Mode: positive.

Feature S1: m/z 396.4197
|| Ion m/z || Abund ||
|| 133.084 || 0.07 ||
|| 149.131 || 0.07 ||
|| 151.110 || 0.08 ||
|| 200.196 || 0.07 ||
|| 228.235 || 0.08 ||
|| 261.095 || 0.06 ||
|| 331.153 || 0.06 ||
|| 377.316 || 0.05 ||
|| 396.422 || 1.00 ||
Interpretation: Tentative composition C26H54NO+. This scan alone may not settle the call. Retention 9.4 min.

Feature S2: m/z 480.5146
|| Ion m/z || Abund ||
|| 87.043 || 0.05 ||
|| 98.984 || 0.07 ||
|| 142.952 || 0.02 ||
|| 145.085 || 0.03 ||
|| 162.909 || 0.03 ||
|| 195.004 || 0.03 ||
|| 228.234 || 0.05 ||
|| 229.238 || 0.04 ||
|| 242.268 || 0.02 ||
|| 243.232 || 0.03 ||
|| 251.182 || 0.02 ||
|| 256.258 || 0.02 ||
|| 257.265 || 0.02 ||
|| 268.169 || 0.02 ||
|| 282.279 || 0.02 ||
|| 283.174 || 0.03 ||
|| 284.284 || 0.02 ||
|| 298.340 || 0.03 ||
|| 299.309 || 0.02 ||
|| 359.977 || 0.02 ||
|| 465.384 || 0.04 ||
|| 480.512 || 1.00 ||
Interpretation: Tentative composition C32H66NO+. This scan alone may not settle the call. Retention 9.4 min.

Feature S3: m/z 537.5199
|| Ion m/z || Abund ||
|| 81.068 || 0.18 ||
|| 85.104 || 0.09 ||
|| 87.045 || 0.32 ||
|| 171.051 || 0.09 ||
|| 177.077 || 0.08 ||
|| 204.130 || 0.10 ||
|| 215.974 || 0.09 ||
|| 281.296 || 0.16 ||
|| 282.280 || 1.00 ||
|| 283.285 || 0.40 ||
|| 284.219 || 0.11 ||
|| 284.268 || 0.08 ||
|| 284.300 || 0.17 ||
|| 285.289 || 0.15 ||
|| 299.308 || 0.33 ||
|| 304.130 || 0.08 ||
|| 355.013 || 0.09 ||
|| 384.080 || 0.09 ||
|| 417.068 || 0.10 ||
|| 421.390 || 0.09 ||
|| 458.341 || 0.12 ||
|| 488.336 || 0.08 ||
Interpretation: Unknown. Retention 9.5 min.

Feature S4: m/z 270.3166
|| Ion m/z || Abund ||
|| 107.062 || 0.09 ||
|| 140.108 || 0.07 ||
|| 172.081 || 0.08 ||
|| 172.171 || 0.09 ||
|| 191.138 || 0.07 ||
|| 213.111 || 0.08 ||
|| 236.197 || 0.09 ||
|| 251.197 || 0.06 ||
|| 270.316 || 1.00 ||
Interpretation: Tentative composition C18H40N+. This scan alone may not settle the call. Retention 9.5 min.

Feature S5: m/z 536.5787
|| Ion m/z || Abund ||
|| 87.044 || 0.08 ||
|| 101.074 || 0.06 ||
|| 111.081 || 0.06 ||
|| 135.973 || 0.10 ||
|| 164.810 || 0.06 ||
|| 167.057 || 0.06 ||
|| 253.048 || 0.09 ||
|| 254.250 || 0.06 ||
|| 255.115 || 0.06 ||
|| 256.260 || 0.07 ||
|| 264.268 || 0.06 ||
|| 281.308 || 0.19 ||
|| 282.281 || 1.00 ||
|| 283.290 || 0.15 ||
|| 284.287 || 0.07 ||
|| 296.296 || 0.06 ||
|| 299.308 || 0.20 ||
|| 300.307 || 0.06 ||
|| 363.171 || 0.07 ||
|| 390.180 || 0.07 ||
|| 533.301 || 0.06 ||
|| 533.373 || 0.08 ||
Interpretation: Tentative composition C36H74NO+. This scan alone may not settle the call. Retention 9.5 min.

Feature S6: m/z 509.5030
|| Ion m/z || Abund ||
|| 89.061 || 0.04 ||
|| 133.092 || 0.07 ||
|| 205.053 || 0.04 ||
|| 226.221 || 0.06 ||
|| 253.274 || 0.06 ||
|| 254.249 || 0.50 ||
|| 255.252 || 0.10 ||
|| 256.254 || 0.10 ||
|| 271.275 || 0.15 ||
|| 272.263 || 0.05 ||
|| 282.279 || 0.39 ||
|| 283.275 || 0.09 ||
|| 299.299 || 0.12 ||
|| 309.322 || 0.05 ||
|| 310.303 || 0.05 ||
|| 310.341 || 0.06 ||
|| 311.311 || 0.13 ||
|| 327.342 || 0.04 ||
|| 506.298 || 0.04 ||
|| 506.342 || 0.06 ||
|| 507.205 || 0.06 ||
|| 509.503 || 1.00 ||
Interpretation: Tentative composition C32H65N2O2+. This scan alone may not settle the call. Retention 9.7 min.

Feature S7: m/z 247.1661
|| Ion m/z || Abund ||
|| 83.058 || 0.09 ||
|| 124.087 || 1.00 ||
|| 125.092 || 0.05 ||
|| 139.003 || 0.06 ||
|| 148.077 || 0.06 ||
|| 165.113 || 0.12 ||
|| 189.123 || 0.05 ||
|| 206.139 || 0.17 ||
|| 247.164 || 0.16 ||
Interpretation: Tentative composition C12H19N6+. This scan alone may not settle the call. Confidence 0.90. Retention 9.7 min.
Peak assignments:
  124.087 = C6H10N3+
  165.113 = C8H13N4+ (loss of C4H6N2)
  206.139 = C10H16N5+ (loss of C2H3N)
  247.164 = C12H19N6+ (precursor)

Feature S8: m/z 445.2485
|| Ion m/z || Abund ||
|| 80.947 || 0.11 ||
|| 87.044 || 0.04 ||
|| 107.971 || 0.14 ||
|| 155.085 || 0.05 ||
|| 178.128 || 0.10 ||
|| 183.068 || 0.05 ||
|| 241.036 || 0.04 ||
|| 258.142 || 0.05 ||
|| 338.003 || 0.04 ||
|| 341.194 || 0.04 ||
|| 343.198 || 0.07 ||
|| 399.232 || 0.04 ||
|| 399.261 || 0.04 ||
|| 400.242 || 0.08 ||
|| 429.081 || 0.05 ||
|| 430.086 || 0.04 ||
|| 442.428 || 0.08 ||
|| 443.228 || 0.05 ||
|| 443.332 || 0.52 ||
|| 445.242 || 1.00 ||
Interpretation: Low-mass fragments fit 155.085 C12H11+, 87.044 C4H7O2+. Retention 9.7 min.

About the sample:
Sample origin: Homo sapiens
MS platform: maXis impact HD
Preparation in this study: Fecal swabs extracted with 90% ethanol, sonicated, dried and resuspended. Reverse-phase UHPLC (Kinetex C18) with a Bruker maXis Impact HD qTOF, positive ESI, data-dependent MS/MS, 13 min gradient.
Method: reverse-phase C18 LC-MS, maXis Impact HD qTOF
Extract: 90% ethanol-water
Material: stool (fecal swab)
Dataset: American Gut Phase 1 - Metabolomics
Accession: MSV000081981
